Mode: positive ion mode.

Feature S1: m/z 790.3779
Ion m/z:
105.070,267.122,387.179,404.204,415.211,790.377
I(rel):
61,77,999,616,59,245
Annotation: Best ion formula, uncertain: C44H56NO12+. This ion alone may not settle the call. Confidence 0.59. tR 0.5 min.
Peak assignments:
  105.070: C8H9+
  267.122: C14H19O5+
  387.179: C22H27O6+
  415.211: C24H31O6+
  790.377: precursor

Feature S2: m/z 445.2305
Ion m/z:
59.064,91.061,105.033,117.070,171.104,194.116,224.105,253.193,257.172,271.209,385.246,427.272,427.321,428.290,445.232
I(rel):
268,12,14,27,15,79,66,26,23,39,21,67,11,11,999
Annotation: Best ion formula, uncertain: C24H33N2O6+. This ion alone may not settle the call. tR 0.6 min.

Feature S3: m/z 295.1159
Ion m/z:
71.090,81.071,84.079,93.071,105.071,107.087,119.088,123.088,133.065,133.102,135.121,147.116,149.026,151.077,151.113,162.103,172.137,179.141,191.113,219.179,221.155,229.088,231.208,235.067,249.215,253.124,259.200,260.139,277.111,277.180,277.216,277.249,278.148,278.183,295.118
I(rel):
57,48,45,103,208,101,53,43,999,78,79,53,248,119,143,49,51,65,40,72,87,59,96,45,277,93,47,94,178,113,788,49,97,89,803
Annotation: Precursor loses C6H10O5 to 133.065. Small ions: 133.102 C10H13+, 105.071 C8H9+, 93.071 C7H9+. tR 0.6 min.

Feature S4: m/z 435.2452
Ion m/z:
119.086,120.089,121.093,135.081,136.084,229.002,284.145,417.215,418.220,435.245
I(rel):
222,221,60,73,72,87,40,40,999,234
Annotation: Formula candidates: C21H36N2NaO6+ (score 0.25, explains 80%); C18H35N4O8+ (score 0.11, explains 80%). Precursor loses NH3 to 418.220. Small ions: 119.086 C9H11+. tR 0.6 min.

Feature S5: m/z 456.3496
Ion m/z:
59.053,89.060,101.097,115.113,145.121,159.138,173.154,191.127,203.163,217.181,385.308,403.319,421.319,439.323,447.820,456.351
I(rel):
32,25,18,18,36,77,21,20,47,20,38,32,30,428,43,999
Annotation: Formula candidates: C26H50NO3S+ (score 0.59, explains 52%). Under C26H50NO3S+: fragment formulas: 439.323 C26H47O3S+, 217.181 C12H25O3+, 203.163 C11H23O3+, 173.154 C10H21O2+, 159.138 C9H19O2+, 101.097 C6H13O+. Precursor loses NH3 to 439.323. tR 0.6 min.

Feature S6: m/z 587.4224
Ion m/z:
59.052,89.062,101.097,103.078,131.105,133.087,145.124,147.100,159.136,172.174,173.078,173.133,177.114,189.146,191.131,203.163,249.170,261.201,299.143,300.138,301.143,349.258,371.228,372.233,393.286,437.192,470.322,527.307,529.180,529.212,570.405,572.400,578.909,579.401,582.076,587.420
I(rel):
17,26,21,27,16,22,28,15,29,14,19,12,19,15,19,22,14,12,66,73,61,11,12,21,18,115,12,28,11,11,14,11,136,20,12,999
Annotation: Small ions: 173.133 C13H17+, 133.087 C6H13O3+. tR 0.6 min.

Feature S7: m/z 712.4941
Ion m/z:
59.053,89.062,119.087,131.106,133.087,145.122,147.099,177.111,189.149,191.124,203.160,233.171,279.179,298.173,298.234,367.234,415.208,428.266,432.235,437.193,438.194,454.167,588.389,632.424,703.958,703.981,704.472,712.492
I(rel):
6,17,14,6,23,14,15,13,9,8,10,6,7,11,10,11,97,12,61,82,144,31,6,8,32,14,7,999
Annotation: Small ions: 133.087 C6H13O3+, 119.087 C9H11+. tR 0.6 min.

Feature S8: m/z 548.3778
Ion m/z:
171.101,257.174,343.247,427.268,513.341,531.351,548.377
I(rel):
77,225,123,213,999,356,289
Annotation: Ion C28H54NO9+, likely [M+NH4]+ of C28H50O9; structure open. Confidence 0.83. tR 0.7 min.
Peak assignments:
  171.101: C9H15O3+
  257.174: C14H25O4+
  343.247: C19H35O5+
  513.341: C28H49O8+
  531.351: C28H51O9+
  548.377: precursor

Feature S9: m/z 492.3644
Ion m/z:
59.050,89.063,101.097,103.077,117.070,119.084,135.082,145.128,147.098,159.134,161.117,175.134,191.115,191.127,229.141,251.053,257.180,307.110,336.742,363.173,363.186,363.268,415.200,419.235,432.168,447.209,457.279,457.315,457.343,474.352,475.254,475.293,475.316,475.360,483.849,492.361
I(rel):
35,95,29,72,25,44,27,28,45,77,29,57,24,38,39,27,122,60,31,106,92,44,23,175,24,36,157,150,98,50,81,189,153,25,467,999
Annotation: Small ions: 135.082 C9H11O+, 117.070 C9H9+, 101.097 C6H13O+, 59.050 C3H7O+. tR 0.7 min.

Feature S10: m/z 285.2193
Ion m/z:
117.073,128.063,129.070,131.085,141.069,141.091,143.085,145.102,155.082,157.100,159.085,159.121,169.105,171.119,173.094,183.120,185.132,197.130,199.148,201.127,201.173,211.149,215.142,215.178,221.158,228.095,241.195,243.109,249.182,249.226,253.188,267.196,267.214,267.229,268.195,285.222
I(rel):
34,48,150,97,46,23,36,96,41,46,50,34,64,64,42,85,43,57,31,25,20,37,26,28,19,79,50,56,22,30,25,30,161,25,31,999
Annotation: Best ion formula, uncertain: C20H29O+. A better scan would help confirm this. tR 0.7 min.

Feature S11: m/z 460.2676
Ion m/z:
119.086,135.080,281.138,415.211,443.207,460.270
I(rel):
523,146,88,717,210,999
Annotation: Best ion formula, uncertain: C26H38NO6+. Confidence 0.59. tR 0.7 min.
Peak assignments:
  119.086: C9H11+
  135.080: C9H11O+
  281.138: C15H21O5+
  415.211: C24H31O6+
  460.270: precursor

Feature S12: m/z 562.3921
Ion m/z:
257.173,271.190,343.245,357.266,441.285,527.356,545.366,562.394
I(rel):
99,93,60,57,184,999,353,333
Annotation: Precursor loses NH3 to 545.366, H2O + NH3 to 527.356. tR 0.7 min.

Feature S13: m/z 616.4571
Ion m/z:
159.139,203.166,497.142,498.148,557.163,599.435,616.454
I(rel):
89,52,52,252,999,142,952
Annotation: Precursor loses NH3 to 599.435. Small ions: 159.139 C9H19O2+. tR 0.8 min.

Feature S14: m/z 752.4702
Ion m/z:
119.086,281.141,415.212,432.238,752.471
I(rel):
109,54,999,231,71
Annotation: Formula candidates: C37H71NO12P+ (score 0.27, explains 100%). Small ions: 119.086 C9H11+. tR 0.8 min.

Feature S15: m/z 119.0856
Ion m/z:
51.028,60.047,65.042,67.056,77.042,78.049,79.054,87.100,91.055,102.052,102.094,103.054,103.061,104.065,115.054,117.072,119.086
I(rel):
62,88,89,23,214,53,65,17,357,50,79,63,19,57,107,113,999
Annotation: Best ion formula, uncertain: C9H11+. May be an in-source fragment. tR 0.8 min.

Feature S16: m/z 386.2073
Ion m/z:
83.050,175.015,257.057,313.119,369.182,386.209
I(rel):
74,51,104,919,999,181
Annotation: Best ion formula, uncertain: C19H33NO5P+. Confidence 0.57. tR 0.8 min.
Peak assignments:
  175.015: C6H8O4P+
  257.057: C11H14O5P+
  313.119: C15H22O5P+
  369.182: C19H30O5P+
  386.209: precursor

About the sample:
Source: Homo sapiens
Run details: material: postmortem serum; clinical group: control (non-SIDS death); method: positive mode
Data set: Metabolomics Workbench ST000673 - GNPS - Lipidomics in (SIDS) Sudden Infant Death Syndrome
